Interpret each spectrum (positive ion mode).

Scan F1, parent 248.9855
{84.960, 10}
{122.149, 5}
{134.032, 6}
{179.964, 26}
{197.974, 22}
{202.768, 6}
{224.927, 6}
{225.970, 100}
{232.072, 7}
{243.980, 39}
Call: Likely inorganic or metal-containing ion. Eluted at 0.3 min.

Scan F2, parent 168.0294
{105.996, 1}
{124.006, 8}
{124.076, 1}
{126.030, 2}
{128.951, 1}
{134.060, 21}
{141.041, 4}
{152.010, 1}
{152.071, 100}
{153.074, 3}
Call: Composition C7H6NO4+; not identified further. Another ion of the same compound would help confirm this. Some main peaks are unassigned, so the spectrum may be mixed. Eluted at 0.3 min.

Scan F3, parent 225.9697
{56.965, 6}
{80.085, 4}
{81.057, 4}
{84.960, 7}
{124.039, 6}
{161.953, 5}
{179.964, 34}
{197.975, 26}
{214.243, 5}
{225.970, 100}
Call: Neutral losses: CO to 197.975, CH2O2 to 179.964, CH2O2 + H2O to 161.953. Eluted at 0.3 min.

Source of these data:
Acquired on: Q Exactive
Preparation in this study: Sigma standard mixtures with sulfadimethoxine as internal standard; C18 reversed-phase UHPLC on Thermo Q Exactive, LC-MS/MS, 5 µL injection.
Method: C18 reversed-phase UHPLC, Q Exactive, LC-MS/MS
Run type: standard
Material: Sigma chemical standard mixture
Project: ONR - Primary - Standards
Repository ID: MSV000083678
